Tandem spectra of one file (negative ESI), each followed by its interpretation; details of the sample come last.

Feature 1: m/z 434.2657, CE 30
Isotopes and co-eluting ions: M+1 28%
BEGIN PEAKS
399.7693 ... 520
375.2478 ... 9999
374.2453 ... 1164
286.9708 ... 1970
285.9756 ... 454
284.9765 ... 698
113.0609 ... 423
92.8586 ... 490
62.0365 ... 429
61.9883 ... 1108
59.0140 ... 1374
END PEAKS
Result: Best ion formula, uncertain: C23H36N3O5-. This scan alone may not settle the call. Much of the strong signal is not assigned to this ion. Retention time: 1.1 min.

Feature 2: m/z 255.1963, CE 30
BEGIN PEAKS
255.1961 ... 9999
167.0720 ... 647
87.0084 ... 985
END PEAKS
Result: Best ion formula, uncertain: C15H27O3-. This scan alone may not settle the call. Confidence 0.88. The spectrum may be mixed. Retention time: 1.1 min.
Peak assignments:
  m/z 87.0084 C3H3O3-
  m/z 255.1961 precursor
Ranked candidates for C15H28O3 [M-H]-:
  15% CC1CCC(CCCC(C)(O)CC(=O)O)C1(C)C
  85% not listed

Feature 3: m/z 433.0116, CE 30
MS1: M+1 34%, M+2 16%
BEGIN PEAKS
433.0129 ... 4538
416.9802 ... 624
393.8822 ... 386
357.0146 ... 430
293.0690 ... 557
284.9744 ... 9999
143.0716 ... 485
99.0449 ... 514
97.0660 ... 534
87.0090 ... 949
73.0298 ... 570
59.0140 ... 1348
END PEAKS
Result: Unassigned. Retention time: 1.1 min.

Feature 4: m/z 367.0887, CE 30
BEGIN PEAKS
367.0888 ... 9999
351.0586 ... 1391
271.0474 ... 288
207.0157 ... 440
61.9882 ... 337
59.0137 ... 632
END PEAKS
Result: Tentative formulas, best first: C14H15N4O8-, score 0.49. Retention time: 1.0 min.

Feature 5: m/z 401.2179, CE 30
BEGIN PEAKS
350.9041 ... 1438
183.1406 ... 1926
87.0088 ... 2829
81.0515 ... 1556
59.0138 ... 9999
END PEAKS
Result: Best ion formula, uncertain: C20H33O8-. Confidence 0.89. The spectrum may be mixed. Retention time: 1.1 min.
Peak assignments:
  m/z 59.0138 C2H3O2-
  m/z 87.0088 C3H3O3-

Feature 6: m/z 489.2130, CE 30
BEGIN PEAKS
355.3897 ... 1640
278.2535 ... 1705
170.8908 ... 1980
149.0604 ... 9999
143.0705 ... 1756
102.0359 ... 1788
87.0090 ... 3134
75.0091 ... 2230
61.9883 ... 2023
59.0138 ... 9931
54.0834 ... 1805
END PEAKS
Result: Unassigned. The spectrum may be mixed. Retention time: 1.1 min.

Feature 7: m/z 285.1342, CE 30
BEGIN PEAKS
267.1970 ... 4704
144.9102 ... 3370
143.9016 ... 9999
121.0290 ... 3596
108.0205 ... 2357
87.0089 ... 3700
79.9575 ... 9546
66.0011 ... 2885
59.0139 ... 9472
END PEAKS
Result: Ion formula C14H21O6-; adduct and structure open. This scan alone may not settle the call. The spectrum may be mixed. Retention time: 1.1 min.

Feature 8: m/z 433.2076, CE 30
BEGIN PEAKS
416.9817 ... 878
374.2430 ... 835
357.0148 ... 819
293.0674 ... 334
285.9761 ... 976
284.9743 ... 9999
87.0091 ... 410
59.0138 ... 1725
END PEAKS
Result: Best ion formula, uncertain: C20H33O10-. This ion alone may not settle the call. Much of the strong signal is not assigned to this ion. The spectrum may be mixed. Retention time: 1.1 min.

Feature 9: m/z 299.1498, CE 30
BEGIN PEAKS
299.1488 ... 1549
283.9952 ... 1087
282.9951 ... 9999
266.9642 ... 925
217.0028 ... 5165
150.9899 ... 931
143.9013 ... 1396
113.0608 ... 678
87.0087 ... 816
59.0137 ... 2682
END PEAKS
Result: Best ion formula, uncertain: C15H23O6-. This ion alone may not settle the call. The spectrum may be mixed. Retention time: 1.1 min.

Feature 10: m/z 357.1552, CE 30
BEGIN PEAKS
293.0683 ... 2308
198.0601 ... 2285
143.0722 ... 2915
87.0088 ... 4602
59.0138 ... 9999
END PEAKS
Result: Best ion formula, uncertain: C17H25O8-. Confidence 0.89. The spectrum may be mixed. Retention time: 1.1 min.
Peak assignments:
  m/z 59.0138 C2H3O2-
  m/z 87.0088 C3H3O3-
  m/z 143.0722 C7H11O3-

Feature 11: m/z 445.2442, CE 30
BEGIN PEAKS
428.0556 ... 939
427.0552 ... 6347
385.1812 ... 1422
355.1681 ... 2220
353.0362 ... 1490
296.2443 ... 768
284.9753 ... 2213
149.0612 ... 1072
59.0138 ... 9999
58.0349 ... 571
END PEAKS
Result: Best ion formula, uncertain: C22H37O9-. This ion alone may not settle the call. Much of the strong signal is not assigned to this ion. The spectrum may be mixed. Retention time: 1.1 min.

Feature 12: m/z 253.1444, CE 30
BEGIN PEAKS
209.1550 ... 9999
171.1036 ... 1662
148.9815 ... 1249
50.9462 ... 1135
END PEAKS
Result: Likely formula C14H22O4 ([M-H]-, ion C14H21O4-). Confidence 0.82. The spectrum may be mixed. Retention time: 1.1 min.
Peak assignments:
  m/z 171.1036 C9H15O3- loss of C5H6O
  m/z 209.1550 C13H21O2- loss of CO2
Ranked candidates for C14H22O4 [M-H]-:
  26% C=C1C(=O)OC(CCCCCCCC)C1C(=O)O
  5% 4-methyl-2-octyl-5-oxo-2H-furan-3-carboxylic acid, CCCCCCCCC1OC(=O)C(C)=C1C(=O)O
  3% C=C1C(=O)OC(CCCCCCC)C1(C)C(=O)O
  66% not listed

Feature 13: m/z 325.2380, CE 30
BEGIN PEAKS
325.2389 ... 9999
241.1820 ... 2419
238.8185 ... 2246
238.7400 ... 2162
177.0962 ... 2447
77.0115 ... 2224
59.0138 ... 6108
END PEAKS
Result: Best ion formula, uncertain: C19H33O4-. This scan alone may not settle the call. The spectrum may be mixed. Retention time: 1.0 min.

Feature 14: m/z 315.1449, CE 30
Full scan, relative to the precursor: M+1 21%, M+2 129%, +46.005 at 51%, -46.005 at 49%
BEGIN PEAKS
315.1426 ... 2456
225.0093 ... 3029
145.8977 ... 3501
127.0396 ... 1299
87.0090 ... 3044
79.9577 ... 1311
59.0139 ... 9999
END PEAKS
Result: Ion formula C15H23O7-; adduct and structure open. This scan alone may not settle the call. Confidence 0.93. Retention time: 1.1 min.
Peak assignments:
  m/z 59.0139 C2H3O2-
  m/z 87.0090 C3H3O3-
  m/z 127.0396 C6H7O3-
  m/z 315.1426 precursor

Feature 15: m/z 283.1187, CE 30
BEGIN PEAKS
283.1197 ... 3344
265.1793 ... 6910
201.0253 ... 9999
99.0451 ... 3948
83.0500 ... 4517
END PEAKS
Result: Best ion formula, uncertain: C14H19O6-. This scan alone may not settle the call. The spectrum may be mixed. Retention time: 1.1 min.

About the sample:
Sample origin: Caenorhabditis elegans
Mass spectrometer: Thermo Orbitrap ID-X Tribrid
Preparation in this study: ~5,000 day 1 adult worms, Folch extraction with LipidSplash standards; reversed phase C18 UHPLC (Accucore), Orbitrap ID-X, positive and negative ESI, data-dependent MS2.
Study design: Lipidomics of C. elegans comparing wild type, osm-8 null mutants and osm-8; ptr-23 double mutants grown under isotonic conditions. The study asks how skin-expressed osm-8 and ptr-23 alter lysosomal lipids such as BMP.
Time: day 1 adult
Medium: NGM plates with OP50, 51 mM NaCl
Genotype: osm-8(dr170) mutant
Method: negative mode lipidomics, C18
Material: whole worms (day 1 adults)
Dataset: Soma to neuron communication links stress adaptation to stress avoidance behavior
